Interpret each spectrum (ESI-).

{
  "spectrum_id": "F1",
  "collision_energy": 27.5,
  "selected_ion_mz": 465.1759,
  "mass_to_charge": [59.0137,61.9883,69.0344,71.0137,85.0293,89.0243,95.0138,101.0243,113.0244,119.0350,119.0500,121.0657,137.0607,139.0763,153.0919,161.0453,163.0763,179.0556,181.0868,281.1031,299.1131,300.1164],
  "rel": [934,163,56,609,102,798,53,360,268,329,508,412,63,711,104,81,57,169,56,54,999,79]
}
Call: Best ion formula, uncertain: C23H29O10-.
Peaks: m/z 281.1031 C14H17O6-; m/z 181.0868 C10H13O3-; m/z 179.0556 C6H11O6-; m/z 163.0763 C10H11O2-; m/z 161.0453 C6H9O5-; m/z 153.0919 C9H13O2-; m/z 139.0763 C8H11O2-; m/z 137.0607 C8H9O2-; m/z 121.0657 C8H9O-; m/z 119.0500 C8H7O-; m/z 119.0350 C4H7O4-; m/z 113.0244 C5H5O3-; m/z 101.0243 C4H5O3-; m/z 95.0138 C5H3O2-; m/z 89.0243 C3H5O3-; m/z 85.0293 C4H5O2-; m/z 71.0137 C3H3O2-; m/z 69.0344 C4H5O-; m/z 59.0137 C2H3O2-

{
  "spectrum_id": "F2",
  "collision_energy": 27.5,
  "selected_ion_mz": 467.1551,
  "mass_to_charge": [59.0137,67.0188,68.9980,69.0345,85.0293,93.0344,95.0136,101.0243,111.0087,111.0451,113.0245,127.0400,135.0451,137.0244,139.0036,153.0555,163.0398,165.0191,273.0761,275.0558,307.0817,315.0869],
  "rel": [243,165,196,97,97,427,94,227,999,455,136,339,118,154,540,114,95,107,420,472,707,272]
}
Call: Small ions: 137.0244 C7H5O3-, 127.0400 C6H7O3-, 113.0245 C5H5O3-, 111.0451 C6H7O2-, 111.0087 C5H3O3-, 101.0243 C4H5O3-, 95.0136 C5H3O2-, 93.0344 C6H5O-, 85.0293 C4H5O2-, 69.0345 C4H5O-, 67.0188 C4H3O-, 59.0137 C2H3O2-. Often a marker: 137.0244 (hydroxybenzoate), 93.0344 (phenolate); isomers are possible. Ranked ion formulas (unconfirmed): C16H28N4O10P-, score 0.24. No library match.

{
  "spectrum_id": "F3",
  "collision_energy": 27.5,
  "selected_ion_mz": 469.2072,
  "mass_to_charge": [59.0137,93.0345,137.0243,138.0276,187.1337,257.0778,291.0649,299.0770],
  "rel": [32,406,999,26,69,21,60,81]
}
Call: Small ions: 137.0243 C7H5O3-, 93.0345 C6H5O-. Often a marker: 137.0243 (hydroxybenzoate), 93.0345 (phenolate); isomers are possible. Formula: undetermined. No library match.

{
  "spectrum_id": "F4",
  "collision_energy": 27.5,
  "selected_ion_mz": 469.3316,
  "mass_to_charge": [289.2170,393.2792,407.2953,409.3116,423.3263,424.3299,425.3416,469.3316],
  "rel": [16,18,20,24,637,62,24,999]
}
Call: Composition C30H45O4-; not identified further.

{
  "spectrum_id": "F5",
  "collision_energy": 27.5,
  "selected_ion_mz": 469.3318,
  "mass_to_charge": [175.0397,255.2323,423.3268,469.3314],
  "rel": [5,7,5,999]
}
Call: Composition C30H45O4-; not identified further.
Peaks: m/z 469.3314 C30H45O4- (precursor); m/z 423.3268 C29H43O2- (CH2O2 lost); m/z 175.0397 C10H7O3-

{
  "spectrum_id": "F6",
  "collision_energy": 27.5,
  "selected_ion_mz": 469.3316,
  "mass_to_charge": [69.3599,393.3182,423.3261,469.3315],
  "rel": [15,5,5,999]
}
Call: Composition C30H45O4-; not identified further.

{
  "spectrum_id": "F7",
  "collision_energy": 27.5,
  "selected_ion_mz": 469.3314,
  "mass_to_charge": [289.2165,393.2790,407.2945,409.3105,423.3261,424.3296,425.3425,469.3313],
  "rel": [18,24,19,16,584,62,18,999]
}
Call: Composition C30H45O4-; not identified further.

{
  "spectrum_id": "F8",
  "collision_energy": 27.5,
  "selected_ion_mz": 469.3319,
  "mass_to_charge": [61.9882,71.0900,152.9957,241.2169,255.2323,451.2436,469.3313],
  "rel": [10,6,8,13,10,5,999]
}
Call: Best ion formula, uncertain: C30H45O4-.

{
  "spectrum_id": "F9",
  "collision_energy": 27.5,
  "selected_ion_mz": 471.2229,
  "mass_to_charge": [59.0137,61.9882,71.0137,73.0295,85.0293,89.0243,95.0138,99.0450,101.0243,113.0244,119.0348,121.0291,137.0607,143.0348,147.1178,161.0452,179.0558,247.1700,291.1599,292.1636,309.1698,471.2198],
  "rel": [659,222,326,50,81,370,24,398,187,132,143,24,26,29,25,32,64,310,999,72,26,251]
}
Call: Best ion formula, uncertain: C23H35O10-.
Peaks: m/z 471.2198 C23H35O10- (precursor); m/z 291.1599 C17H23O4-; m/z 247.1700 C16H23O2-; m/z 179.0558 C6H11O6-; m/z 119.0348 C4H7O4-; m/z 113.0244 C5H5O3-; m/z 101.0243 C4H5O3-; m/z 99.0450 C5H7O2-; m/z 89.0243 C3H5O3-; m/z 85.0293 C4H5O2-; m/z 73.0295 C3H5O2-; m/z 71.0137 C3H3O2-; m/z 59.0137 C2H3O2-

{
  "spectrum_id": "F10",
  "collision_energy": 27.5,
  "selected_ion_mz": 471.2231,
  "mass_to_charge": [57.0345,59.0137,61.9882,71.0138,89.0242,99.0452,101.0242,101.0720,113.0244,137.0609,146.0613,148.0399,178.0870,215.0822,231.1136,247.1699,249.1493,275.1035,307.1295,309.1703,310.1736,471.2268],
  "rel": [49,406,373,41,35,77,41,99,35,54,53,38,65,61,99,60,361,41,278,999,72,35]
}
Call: Composition C23H35O10-; not identified further.

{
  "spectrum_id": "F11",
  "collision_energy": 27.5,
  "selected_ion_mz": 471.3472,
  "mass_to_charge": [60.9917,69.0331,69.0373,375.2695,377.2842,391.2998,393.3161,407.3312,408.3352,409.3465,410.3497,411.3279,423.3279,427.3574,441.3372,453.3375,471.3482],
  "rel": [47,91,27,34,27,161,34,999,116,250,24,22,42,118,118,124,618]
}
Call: Composition C30H47O4-; not identified further.

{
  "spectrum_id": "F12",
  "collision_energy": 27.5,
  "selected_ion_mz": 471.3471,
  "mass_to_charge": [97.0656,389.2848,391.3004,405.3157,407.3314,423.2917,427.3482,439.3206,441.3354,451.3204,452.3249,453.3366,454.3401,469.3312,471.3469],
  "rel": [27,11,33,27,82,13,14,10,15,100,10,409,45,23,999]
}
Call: Composition C30H47O4-; not identified further.

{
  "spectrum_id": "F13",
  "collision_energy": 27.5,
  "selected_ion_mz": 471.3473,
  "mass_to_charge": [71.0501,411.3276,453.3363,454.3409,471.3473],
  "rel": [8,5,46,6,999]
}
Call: Composition C30H47O4-; not identified further.

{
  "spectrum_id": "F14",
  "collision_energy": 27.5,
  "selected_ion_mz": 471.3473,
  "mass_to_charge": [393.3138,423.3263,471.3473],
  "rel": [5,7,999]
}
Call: Composition C30H47O4-; not identified further.

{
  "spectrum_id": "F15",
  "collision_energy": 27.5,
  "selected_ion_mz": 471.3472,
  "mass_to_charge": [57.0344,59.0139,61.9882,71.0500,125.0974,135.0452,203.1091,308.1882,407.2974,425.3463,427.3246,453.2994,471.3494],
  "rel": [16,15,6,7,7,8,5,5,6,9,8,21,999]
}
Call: Small ions: 125.0974 C8H13O-, 71.0500 C4H7O-, 59.0139 C2H3O2-, 57.0344 C3H5O-. Formula: undetermined. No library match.

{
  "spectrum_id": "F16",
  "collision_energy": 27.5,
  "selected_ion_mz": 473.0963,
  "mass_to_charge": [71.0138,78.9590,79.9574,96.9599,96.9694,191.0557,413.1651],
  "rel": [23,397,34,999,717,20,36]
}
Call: Likely inorganic or metal-containing ion.

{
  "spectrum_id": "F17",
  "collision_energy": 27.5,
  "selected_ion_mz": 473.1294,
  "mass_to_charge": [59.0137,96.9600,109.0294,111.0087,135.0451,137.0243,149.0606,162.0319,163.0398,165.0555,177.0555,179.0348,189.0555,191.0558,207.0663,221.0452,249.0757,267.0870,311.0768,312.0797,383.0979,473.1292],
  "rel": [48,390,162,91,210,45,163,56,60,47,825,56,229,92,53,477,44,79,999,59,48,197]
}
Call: C20H25O13-; most likely C20H26O13 as [M-H]-. No structure assigned.
Peaks: m/z 473.1292 C20H25O13- (precursor); m/z 221.0452 C11H9O5-; m/z 207.0663 C11H11O4-; m/z 191.0558 C7H11O6-; m/z 189.0555 C11H9O3-; m/z 179.0348 C9H7O4-; m/z 177.0555 C10H9O3-; m/z 165.0555 C9H9O3-; m/z 163.0398 C9H7O3-; m/z 149.0606 C9H9O2-; m/z 137.0243 C7H5O3-; m/z 135.0451 C8H7O2-; m/z 111.0087 C5H3O3-; m/z 109.0294 C6H5O2-; m/z 59.0137 C2H3O2-

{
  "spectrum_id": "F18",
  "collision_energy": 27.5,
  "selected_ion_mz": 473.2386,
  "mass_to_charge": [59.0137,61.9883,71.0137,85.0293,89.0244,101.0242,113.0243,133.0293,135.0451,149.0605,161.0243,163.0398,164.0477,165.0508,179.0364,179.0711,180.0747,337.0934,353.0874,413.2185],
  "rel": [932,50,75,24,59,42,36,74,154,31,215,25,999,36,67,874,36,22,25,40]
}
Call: Best ion formula, uncertain: C23H37O10-.
Peaks: m/z 413.2185 C21H33O8- (C2H4O2 lost); m/z 179.0711 C10H11O3-; m/z 179.0364 C9H7O4-; m/z 164.0477 C9H8O3-•; m/z 161.0243 C9H5O3-; m/z 135.0451 C8H7O2-; m/z 133.0293 C8H5O2-; m/z 101.0242 C4H5O3-; m/z 89.0244 C3H5O3-; m/z 71.0137 C3H3O2-; m/z 59.0137 C2H3O2-

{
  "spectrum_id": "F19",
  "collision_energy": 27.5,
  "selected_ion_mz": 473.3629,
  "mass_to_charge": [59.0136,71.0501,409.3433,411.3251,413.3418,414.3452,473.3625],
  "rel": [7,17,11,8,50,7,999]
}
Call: Composition C30H49O4-; not identified further.

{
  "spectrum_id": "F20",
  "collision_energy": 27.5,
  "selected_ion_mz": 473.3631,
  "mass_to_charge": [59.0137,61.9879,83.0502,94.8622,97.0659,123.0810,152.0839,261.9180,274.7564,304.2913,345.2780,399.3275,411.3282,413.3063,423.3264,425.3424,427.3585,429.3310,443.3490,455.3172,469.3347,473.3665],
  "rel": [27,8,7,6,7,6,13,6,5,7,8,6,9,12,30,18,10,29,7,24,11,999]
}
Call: Best ion formula, uncertain: C30H49O4-.
Peaks: m/z 473.3665 C30H49O4- (precursor); m/z 427.3585 C29H47O2- (CH2O2 lost); m/z 425.3424 C29H45O2- (CH4O2 lost); m/z 423.3264 C29H43O2- (CH6O2 lost); m/z 413.3063 C27H41O3- (C3H8O lost); m/z 411.3282 C28H43O2- (C2H6O2 lost); m/z 399.3275 C27H43O2- (C3H6O2 lost); m/z 152.0839 C9H12O2-•; m/z 123.0810 C8H11O-; m/z 97.0659 C6H9O-; m/z 83.0502 C5H7O-; m/z 59.0137 C2H3O2-

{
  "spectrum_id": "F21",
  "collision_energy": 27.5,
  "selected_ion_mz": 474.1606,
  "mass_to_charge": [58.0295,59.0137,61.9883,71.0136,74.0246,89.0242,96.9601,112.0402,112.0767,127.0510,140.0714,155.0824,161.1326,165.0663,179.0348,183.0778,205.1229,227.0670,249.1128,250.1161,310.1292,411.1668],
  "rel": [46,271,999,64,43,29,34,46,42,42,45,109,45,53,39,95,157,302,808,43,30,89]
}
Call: Small ions: 71.0136 C3H3O2-, 59.0137 C2H3O2-. Formula: undetermined. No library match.

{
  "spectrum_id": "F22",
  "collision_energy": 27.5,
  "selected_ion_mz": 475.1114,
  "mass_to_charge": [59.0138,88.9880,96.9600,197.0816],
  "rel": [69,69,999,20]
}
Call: Small ions: 59.0138 C2H3O2-. Ranked ion formulas (unconfirmed): C21H23N4O5S2-, score 0.19. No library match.

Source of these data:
Source given for the study: Osmanthus fragrans
Instrument: Q Exactive
Study: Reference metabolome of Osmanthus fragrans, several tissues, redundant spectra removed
